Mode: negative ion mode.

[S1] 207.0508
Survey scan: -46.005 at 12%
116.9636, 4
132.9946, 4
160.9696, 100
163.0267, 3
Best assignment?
The ion is C7H11O7-. A better scan would help confirm this. Some main peaks are unassigned, so the spectrum may be mixed. It comes off at 19.2 min. Collision energy 35.

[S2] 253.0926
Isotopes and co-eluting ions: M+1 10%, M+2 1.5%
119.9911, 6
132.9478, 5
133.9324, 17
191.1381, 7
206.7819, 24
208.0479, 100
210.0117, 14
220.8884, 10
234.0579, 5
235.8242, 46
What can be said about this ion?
The ion is C9H17O8-. A better scan would help confirm this. Some main peaks are unassigned, so the spectrum may be mixed. It comes off at 19.3 min. Collision energy 35.

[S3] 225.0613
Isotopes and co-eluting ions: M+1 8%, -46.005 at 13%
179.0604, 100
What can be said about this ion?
Ion formula probably C7H13O8-. Some main peaks are unassigned, so the spectrum may be mixed. It comes off at 19.4 min. Collision energy 35.

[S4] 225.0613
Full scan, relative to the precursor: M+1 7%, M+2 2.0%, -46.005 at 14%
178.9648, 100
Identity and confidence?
The ion is C7H13O8-. A better scan would help confirm this. Some main peaks are unassigned, so the spectrum may be mixed. It comes off at 19.5 min. Collision energy 35.

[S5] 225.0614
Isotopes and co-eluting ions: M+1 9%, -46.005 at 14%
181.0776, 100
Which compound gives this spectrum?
The ion is C7H13O8-. A better scan would help confirm this. Some main peaks are unassigned, so the spectrum may be mixed. It comes off at 19.6 min. Collision energy 35.

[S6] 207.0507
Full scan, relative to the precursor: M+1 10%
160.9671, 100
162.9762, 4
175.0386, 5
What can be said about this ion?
Ion formula probably C7H11O7-. A better scan would help confirm this. Some main peaks are unassigned, so the spectrum may be mixed. It comes off at 19.6 min. Collision energy 35.

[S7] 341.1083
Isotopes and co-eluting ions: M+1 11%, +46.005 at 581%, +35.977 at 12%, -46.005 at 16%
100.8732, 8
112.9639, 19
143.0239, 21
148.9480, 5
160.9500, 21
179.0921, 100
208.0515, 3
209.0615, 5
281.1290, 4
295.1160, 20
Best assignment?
Ion formula probably C12H21O11-. (p = 0.53). It comes off at 19.7 min. Collision energy 35.

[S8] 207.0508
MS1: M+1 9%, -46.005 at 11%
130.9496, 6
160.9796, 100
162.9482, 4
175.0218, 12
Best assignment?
Ion formula probably C7H11O7-. Some main peaks are unassigned, so the spectrum may be mixed. It comes off at 19.7 min. Collision energy 35.

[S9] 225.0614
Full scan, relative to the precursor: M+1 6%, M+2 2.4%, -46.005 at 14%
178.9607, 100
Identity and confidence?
Ion formula probably C7H13O8-. Some main peaks are unassigned, so the spectrum may be mixed. It comes off at 19.9 min. Collision energy 35.

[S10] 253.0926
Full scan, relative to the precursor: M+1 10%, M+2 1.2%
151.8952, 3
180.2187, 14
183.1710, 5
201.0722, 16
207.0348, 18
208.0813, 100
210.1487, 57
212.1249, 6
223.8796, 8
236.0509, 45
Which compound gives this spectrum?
Ion formula probably C9H17O8-. A better scan would help confirm this. Some main peaks are unassigned, so the spectrum may be mixed. It comes off at 19.9 min. Collision energy 35.

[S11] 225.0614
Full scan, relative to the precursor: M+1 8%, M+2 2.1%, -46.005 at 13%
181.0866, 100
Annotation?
The ion is C7H13O8-. A better scan would help confirm this. Some main peaks are unassigned, so the spectrum may be mixed. It comes off at 20.0 min. Collision energy 35.

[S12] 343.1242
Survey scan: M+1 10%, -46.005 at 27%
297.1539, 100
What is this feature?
Ion formula probably C12H23O11-. A better scan would help confirm this. Some main peaks are unassigned, so the spectrum may be mixed. It comes off at 20.0 min. Collision energy 35.

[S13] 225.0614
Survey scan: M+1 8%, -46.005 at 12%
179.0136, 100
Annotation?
The ion is C7H13O8-. A better scan would help confirm this. Some main peaks are unassigned, so the spectrum may be mixed. It comes off at 20.0 min. Collision energy 35.

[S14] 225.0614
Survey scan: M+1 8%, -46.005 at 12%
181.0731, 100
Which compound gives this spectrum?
The ion is C7H13O8-. A better scan would help confirm this. It comes off at 20.0 min. Collision energy 35.

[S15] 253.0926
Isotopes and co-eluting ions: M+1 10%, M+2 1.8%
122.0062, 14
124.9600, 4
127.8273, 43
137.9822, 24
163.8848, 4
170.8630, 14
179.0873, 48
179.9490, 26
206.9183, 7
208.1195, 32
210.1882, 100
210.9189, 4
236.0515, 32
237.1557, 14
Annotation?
Ion formula probably C9H17O8-. A better scan would help confirm this. Some main peaks are unassigned, so the spectrum may be mixed. It comes off at 20.0 min. Collision energy 35.

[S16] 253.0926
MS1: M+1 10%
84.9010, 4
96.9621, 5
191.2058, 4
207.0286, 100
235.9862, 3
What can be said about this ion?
Ion formula probably C9H17O8-. Some main peaks are unassigned, so the spectrum may be mixed. It comes off at 20.2 min. Collision energy 35.

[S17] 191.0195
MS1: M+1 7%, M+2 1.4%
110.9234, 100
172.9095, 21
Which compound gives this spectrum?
The ion is C6H7O7-. A better scan would help confirm this. Some main peaks are unassigned, so the spectrum may be mixed. It comes off at 20.2 min. Collision energy 35.

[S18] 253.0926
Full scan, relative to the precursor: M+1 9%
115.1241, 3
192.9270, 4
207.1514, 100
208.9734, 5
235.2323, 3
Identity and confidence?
Ion formula probably C9H17O8-. Some main peaks are unassigned, so the spectrum may be mixed. It comes off at 20.2 min. Collision energy 35.

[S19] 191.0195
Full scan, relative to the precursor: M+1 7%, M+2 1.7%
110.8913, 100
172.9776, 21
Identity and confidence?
Ion formula probably C6H7O7-. Some main peaks are unassigned, so the spectrum may be mixed. It comes off at 20.2 min. Collision energy 35.

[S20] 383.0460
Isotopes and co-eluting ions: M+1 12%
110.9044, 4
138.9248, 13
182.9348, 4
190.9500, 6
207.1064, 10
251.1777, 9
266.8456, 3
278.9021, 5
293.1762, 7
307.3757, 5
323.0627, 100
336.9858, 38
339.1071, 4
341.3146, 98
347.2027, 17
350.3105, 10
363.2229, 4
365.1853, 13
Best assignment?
The ion is C12H15O14-. This ion alone may not settle the call. Some main peaks are unassigned, so the spectrum may be mixed. It comes off at 20.3 min. Collision energy 35.

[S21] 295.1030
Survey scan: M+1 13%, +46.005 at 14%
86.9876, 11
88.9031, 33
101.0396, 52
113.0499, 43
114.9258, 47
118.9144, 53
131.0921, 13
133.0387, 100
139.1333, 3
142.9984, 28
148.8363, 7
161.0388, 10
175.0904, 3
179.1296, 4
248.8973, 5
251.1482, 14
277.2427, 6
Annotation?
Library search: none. No formula scored well. It comes off at 20.4 min. Collision energy 35.

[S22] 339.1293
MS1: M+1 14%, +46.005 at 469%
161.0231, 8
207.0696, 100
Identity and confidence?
The ion is C13H23O10-. A better scan would help confirm this. Some main peaks are unassigned, so the spectrum may be mixed. It comes off at 20.5 min. Collision energy 35.

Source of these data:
Listed for the study as a whole: Petroselinum crispum, blank sample
MS platform: LTQ-FT (Thermo Fisher Scientific)
Run details: cultivar: Paramount; tissue: shoot; treatment: cultivation shelf grown; organism: Petroselinum crispum
Title: LC-MS analysis of parsley
Repository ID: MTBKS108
